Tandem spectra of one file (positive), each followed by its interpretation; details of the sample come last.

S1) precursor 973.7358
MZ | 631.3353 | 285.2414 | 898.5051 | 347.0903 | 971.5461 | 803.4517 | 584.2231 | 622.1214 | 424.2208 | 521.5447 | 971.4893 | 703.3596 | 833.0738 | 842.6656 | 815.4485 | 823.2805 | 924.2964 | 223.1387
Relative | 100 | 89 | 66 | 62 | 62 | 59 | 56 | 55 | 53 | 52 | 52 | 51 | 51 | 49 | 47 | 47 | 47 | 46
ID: Tentative composition C60H100NaO8+. What was isolated is the M+2 isotope of that ion. Retention 6.3 min.

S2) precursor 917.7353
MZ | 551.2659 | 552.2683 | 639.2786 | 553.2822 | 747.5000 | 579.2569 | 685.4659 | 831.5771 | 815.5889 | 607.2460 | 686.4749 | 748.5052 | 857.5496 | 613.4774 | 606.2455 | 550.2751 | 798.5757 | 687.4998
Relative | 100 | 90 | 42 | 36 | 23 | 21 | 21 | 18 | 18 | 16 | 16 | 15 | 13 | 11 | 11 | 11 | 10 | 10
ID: Tentative composition C58H100NaO6+. What was isolated is the M+2 isotope of that ion. Retention 11.3 min.

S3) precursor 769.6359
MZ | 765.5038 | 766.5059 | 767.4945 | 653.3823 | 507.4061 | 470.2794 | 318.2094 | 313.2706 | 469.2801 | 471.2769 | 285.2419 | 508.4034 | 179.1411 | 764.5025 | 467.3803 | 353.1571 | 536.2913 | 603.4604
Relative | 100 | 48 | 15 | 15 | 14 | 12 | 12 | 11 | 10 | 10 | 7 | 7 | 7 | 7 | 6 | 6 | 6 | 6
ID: Tentative composition C49H85O6+. Some main peaks are unassigned, so the spectrum may be mixed. Retention 9.9 min.

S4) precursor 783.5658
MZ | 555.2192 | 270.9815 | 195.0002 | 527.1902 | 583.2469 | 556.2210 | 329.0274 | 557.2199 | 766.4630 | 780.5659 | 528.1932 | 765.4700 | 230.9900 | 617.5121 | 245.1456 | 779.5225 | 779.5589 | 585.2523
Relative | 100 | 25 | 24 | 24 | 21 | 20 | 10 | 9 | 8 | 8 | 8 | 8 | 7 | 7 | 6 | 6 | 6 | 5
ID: Tentative composition C43H80N2O8P+. Retention 10.9 min.

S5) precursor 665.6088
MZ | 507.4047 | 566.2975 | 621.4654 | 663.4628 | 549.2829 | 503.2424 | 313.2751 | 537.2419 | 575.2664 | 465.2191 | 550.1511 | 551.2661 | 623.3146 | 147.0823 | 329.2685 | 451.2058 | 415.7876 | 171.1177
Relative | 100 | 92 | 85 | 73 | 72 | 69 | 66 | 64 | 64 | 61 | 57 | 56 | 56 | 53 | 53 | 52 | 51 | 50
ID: Tentative composition C42H81O5+. Another ion of the same compound would help confirm this. Some main peaks are unassigned, so the spectrum may be mixed. Retention 10.0 min.

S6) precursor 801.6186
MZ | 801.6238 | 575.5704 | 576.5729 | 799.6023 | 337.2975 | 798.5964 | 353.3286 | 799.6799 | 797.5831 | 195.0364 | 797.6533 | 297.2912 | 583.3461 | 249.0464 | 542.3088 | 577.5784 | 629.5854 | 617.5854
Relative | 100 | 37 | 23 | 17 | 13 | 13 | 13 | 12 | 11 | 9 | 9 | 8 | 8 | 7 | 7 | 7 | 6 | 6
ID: Tentative composition C45H87NO8P+. Retention 11.2 min.

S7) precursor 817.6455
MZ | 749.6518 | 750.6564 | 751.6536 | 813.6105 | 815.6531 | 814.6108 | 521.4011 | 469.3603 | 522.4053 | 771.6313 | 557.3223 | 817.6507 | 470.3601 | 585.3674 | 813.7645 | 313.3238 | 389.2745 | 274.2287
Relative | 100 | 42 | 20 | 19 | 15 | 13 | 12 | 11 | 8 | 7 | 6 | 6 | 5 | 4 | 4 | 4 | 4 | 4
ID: Tentative composition C45H90N2O8P+. Another ion of the same compound would help confirm this. Retention 11.8 min.

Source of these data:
Source: Cyanobacteria
Acquired on: maXis
Preparation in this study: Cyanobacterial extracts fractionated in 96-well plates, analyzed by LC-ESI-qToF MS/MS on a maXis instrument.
Method: LC-ESI-qToF MS/MS, maXis
Study: Cyanobacteria
